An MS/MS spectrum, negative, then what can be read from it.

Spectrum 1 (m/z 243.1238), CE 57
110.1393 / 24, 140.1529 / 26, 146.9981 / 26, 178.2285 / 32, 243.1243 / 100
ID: Ion formula probably C12H19O5-. This scan alone may not settle the call. tR 0.6 min.

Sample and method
Instrument: Thermo Q Exactive HF hybrid Orbitrap
Run type: blank
Title: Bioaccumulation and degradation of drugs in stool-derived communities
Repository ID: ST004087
